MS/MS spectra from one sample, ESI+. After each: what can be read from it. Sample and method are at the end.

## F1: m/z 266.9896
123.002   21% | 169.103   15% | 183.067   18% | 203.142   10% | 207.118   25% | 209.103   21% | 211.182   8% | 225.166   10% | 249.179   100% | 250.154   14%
Reads as inorganic or metal-containing ion. A better scan would help confirm this. Estimated probability 0.78. Elutes at 79.3 min.

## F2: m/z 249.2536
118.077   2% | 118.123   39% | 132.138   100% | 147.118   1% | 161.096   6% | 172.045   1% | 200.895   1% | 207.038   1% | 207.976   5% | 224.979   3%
By mass alone: 132.138 C7H18NO+, 118.123 C6H16NO+. Elutes at 80.6 min.

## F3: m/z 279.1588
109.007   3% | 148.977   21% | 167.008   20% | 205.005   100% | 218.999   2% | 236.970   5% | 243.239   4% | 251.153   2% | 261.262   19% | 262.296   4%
The ion is C16H23O4+. A better scan would help confirm this. Much of the strong signal is not assigned to this ion. Elutes at 80.3 min.

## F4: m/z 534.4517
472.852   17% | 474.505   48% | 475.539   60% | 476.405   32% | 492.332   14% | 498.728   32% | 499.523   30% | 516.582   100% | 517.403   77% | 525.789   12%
Ion formula probably C33H60NO4+. A better scan would help confirm this. Elutes at 78.9 min.

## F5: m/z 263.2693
132.138   100% "C7H18NO+" | 138.000   1% | 146.154   2% | 179.027   2% | 205.006   5% | 220.975   3% | 222.977   12%
Ion formula probably C14H35N2O2+. Estimated probability 0.81. Elutes at 80.6 min.

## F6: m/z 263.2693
132.138   100% "C7H18NO+" | 138.000   1% | 146.154   2% | 179.027   2% | 205.006   5% | 220.975   3% | 222.977   11%
Ion formula probably C14H35N2O2+. Estimated probability 0.81. Elutes at 79.5 min.

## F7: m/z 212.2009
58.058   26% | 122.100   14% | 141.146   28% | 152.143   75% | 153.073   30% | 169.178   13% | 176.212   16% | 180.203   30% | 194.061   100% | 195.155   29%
Ion formula probably C13H26NO+. Much of the strong signal is not assigned to this ion. Elutes at 79.7 min.

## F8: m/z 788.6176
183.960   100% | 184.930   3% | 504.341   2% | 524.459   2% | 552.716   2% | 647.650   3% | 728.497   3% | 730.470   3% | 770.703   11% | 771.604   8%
Ion formula probably C44H87NO8P+. A better scan would help confirm this. Much of the strong signal is not assigned to this ion. Elutes at 79.8 min.

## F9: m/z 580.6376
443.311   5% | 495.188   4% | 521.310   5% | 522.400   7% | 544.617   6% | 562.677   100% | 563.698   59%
Reads as inorganic or metal-containing ion. Estimated probability 0.65. Elutes at 80.5 min.

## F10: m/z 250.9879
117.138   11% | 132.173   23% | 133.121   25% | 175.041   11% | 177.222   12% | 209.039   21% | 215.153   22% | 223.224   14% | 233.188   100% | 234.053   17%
Reads as inorganic or metal-containing ion. A better scan would help confirm this. Estimated probability 0.78. Elutes at 79.3 min.

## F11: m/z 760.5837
183.992   100% "C7H5O4P+•" | 503.101   3% | 504.369   3% | 606.590   2% | 701.633   3% | 702.594   2% | 724.911   3% | 725.745   2% | 742.650   9% | 743.570   11%
Ion formula probably C42H83NO8P+. Likely class: Glycerophospholipids. Estimated probability 0.88. Elutes at 79.9 min.

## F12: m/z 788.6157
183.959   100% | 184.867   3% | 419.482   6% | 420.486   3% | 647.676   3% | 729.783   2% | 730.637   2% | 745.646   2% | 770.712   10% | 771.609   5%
Ion formula probably C44H87NO8P+. A better scan would help confirm this. Much of the strong signal is not assigned to this ion. Elutes at 78.7 min.

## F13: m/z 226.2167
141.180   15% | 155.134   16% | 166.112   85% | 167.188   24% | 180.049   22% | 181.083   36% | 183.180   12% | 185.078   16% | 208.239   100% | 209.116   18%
Ion formula probably C14H28NO+. A better scan would help confirm this. Much of the strong signal is not assigned to this ion. Elutes at 80.7 min.

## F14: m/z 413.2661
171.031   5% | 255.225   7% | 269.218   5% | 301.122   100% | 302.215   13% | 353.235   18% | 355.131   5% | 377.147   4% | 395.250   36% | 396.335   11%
Ion formula probably C24H38NaO4+. A better scan would help confirm this. Elutes at 78.9 min.

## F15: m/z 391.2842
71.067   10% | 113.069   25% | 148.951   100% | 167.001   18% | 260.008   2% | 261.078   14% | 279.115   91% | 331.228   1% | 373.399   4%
Ion formula probably C24H39O4+. Another ion of the same compound would help confirm this. Much of the strong signal is not assigned to this ion. Elutes at 79.0 min.

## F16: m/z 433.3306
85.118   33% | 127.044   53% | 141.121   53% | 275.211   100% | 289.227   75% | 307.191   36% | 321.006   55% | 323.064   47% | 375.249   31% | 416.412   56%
The ion is C27H45O4+. A better scan would help confirm this. Much of the strong signal is not assigned to this ion. Elutes at 78.8 min.

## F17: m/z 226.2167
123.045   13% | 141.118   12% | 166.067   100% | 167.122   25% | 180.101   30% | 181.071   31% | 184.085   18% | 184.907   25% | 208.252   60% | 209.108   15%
Ion formula probably C14H28NO+. A better scan would help confirm this. Much of the strong signal is not assigned to this ion. Elutes at 79.6 min.

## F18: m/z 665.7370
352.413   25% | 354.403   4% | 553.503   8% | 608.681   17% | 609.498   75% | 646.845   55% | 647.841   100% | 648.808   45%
Reads as inorganic or metal-containing ion. A better scan would help confirm this. Estimated probability 0.59. Elutes at 78.7 min.

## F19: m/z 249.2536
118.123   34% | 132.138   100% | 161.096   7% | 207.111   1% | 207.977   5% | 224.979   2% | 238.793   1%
By mass alone: 132.138 C7H18NO+, 118.123 C6H16NO+. Elutes at 79.6 min.

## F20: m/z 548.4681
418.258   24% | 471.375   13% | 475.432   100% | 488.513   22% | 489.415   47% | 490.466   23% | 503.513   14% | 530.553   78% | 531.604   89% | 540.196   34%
Ion formula probably C34H62NO4+. A better scan would help confirm this. Much of the strong signal is not assigned to this ion. Elutes at 79.5 min.

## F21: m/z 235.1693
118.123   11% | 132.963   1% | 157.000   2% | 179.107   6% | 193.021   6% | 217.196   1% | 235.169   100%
Ion formula probably C15H23O2+. The call may need more than this one scan. Elutes at 80.4 min.

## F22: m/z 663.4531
439.203   13% "C26H32O4P+" | 495.265   100% "C30H40O4P+" | 551.328   74% "C34H48O4P+" | 607.391   20% "C38H56O4P+ (loss of C4H8)" | 663.455   3% "C42H64O4P+ (precursor)"
Likely Tris(2,4-di-tert-butylphenyl)phosphate, CC(C)(C)c1ccc(OP(=O)(Oc2ccc(C(C)(C)C)cc2C(C)(C)C)Oc2ccc(C(C)(C)C)cc2C(C)(C)C)c(C(C)(C)C)c1 (C42H63O4P, [M+H]+). Likely class: Organic phosphoric acids and derivatives. Estimated probability 0.80. Elutes at 79.7 min.
Ranked candidates for C42H63O4P [M+H]+: 0.80 Tris(2,4-di-tert-butylphenyl)phosphate, CC(C)(C)c1ccc(OP(=O)(Oc2ccc(C(C)(C)C)cc2C(C)(C)C)Oc2ccc(C(C)(C)C)cc2C(C)(C)C)c(C(C)(C)C)c1; 0.04 tris(3,5-ditert-butylphenyl) phosphate, CC(C)(C)c1cc(OP(=O)(Oc2cc(C(C)(C)C)cc(C(C)(C)C)c2)Oc2cc(C(C)(C)C)cc(C(C)(C)C)c2)cc(C(C)(C)C)c1; 0.16 something else

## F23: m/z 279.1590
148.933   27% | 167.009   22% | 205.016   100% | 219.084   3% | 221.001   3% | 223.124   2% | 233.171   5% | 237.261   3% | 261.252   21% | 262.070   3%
The ion is C16H23O4+. A better scan would help confirm this. Much of the strong signal is not assigned to this ion. Elutes at 79.3 min.

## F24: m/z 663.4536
356.386   1% | 439.203   12% "C26H32O4P+" | 495.265   100% "C30H40O4P+" | 551.329   70% "C34H48O4P+" | 607.391   18% "C38H56O4P+ (loss of C4H8)" | 663.453   2% "C42H64O4P+ (precursor)"
Likely Tris(2,4-di-tert-butylphenyl)phosphate, CC(C)(C)c1ccc(OP(=O)(Oc2ccc(C(C)(C)C)cc2C(C)(C)C)Oc2ccc(C(C)(C)C)cc2C(C)(C)C)c(C(C)(C)C)c1 (C42H63O4P, [M+H]+). Estimated probability 0.80. Elutes at 78.7 min.
Ranked candidates for C42H63O4P [M+H]+: 0.80 Tris(2,4-di-tert-butylphenyl)phosphate, CC(C)(C)c1ccc(OP(=O)(Oc2ccc(C(C)(C)C)cc2C(C)(C)C)Oc2ccc(C(C)(C)C)cc2C(C)(C)C)c(C(C)(C)C)c1; 0.04 tris(3,5-ditert-butylphenyl) phosphate, CC(C)(C)c1cc(OP(=O)(Oc2cc(C(C)(C)C)cc(C(C)(C)C)c2)Oc2cc(C(C)(C)C)cc(C(C)(C)C)c2)cc(C(C)(C)C)c1; 0.16 something else

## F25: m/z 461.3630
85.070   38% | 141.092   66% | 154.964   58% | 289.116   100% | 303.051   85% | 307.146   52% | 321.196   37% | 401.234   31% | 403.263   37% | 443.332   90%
The ion is C29H49O4+. A better scan would help confirm this. Much of the strong signal is not assigned to this ion. Elutes at 80.2 min.

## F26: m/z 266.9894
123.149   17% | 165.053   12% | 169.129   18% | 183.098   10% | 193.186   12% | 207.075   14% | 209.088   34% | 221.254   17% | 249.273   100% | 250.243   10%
Reads as inorganic or metal-containing ion. A better scan would help confirm this. Estimated probability 0.78. Elutes at 80.3 min.

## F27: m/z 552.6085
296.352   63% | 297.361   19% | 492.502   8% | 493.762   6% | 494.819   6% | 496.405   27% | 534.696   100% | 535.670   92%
Reads as inorganic or metal-containing ion. Estimated probability 0.80. Elutes at 79.4 min.

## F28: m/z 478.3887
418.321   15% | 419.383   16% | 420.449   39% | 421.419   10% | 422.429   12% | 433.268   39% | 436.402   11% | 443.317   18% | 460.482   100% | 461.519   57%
Ion formula probably C29H52NO4+. Much of the strong signal is not assigned to this ion. Elutes at 78.7 min.

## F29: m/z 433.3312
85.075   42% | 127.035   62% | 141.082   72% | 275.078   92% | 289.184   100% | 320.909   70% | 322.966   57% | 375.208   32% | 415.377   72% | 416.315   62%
Ion formula probably C27H45O4+. A better scan would help confirm this. Much of the strong signal is not assigned to this ion. Elutes at 79.8 min.

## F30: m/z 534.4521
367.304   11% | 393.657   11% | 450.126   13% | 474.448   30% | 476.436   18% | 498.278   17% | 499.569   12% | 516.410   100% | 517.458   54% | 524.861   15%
Ion formula probably C33H60NO4+. A better scan would help confirm this. Elutes at 79.9 min.

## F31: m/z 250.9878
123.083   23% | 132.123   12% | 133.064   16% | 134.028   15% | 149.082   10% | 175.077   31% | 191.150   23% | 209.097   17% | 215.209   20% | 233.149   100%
Reads as inorganic or metal-containing ion. A better scan would help confirm this. Estimated probability 0.78. Elutes at 80.3 min.

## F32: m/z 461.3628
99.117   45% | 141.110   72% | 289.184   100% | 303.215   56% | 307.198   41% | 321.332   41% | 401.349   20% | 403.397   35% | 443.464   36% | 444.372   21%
The ion is C29H49O4+. A better scan would help confirm this. Much of the strong signal is not assigned to this ion. Elutes at 79.2 min.

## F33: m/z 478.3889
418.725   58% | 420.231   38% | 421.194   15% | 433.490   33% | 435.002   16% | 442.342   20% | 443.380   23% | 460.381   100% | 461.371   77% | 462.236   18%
Ion formula probably C29H52NO4+. Much of the strong signal is not assigned to this ion. Elutes at 79.7 min.

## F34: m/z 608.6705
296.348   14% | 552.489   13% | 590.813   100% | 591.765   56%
Ion formula probably C41H86NO+. A better scan would help confirm this. Elutes at 80.0 min.

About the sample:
Organism or sample type: Homo sapiens
Mass spectrometer: LTQ Orbitrap Velos
Time: 0 h
Method: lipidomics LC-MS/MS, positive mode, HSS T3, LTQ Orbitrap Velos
Treatment: mock infection (no virus)
Material: primary lung fibroblasts
Dataset: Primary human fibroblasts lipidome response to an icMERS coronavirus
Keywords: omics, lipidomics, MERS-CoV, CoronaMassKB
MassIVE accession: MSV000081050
